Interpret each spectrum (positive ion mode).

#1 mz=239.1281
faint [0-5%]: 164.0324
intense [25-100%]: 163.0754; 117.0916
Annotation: Ion formula probably C13H19O4+. Confidence 0.51. Observed at 9.7 min.
Peak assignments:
- 117.0916: C6H13O2+ (C7H6O2 lost)
- 163.0754: C10H11O2+ (C3H8O2 lost)

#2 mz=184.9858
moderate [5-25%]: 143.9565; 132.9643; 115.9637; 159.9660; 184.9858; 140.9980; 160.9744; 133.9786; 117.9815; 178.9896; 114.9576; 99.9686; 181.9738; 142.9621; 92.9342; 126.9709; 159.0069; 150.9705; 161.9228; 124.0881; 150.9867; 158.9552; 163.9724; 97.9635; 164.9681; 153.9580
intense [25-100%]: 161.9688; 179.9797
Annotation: Likely inorganic or metal-containing ion. A better scan would help confirm this. Confidence 0.78. Observed at 9.9 min.

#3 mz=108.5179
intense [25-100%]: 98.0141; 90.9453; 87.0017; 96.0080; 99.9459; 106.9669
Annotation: Likely inorganic or metal-containing ion. A better scan would help confirm this. Confidence 0.78. Observed at 10.0 min.

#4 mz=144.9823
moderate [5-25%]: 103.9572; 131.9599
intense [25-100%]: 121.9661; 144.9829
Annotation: Ion formula probably C5H2N2NaS+. A better scan would help confirm this. Much of the strong signal is not assigned to this ion. Observed at 9.9 min.

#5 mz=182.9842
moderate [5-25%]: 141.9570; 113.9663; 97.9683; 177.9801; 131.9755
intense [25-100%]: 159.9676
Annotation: Likely inorganic or metal-containing ion. Confidence 0.80. Observed at 10.0 min.

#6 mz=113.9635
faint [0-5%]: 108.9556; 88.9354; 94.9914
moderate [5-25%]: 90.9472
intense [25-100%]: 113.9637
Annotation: Likely iron adduct ion: FeC2H4NO+. A better scan would help confirm this. Confidence 0.95. Observed at 10.0 min.

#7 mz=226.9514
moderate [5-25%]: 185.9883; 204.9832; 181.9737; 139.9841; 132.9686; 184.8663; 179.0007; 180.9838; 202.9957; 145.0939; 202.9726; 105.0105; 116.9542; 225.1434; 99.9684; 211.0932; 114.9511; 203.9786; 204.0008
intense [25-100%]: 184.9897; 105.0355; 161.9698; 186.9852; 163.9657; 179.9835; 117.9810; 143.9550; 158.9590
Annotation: Likely inorganic or metal-containing ion. A better scan would help confirm this. Confidence 0.78. Observed at 9.9 min.

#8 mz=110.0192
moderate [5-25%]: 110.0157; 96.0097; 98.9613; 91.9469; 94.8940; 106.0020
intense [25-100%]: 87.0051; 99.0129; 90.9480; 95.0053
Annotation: Likely magnesium adduct ion: MgC2H7O2Na+. A better scan would help confirm this. Confidence 0.80. Observed at 10.0 min.

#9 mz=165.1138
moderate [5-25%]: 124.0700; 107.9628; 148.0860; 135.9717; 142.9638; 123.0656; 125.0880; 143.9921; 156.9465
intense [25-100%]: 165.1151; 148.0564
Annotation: Ion formula probably C8H13N4+. A better scan would help confirm this. Observed at 9.9 min.

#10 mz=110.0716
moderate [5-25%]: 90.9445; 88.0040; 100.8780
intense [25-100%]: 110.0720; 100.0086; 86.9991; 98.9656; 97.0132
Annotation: Ion formula probably C5H8N3+. A better scan would help confirm this. Observed at 9.9 min.

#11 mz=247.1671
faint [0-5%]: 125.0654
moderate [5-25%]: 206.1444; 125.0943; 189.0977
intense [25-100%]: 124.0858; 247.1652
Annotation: Composition C12H19N6+; not identified further. A better scan would help confirm this. Confidence 0.97. Observed at 10.0 min.
Peak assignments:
- 124.0858: C6H10N3+ (C6H9N3 lost)
- 247.1652: C12H19N6+ precursor

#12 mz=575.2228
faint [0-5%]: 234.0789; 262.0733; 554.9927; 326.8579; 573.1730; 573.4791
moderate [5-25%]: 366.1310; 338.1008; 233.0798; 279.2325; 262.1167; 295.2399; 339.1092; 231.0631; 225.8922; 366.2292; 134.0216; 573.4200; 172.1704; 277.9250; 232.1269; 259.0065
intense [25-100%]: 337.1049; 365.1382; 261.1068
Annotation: Likely formula C31H36O9 ([M+Na]+, ion C31H36NaO9+). A better scan would help confirm this. Confidence 0.74. Observed at 9.9 min.

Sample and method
Organism or sample type: Homo sapiens
Acquired on: maXis
Extract: 80% methanol
Material: skin swab
Clinical group: deceased
Method: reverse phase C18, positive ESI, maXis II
Treatment: decomposition of donor body outdoors
Dataset: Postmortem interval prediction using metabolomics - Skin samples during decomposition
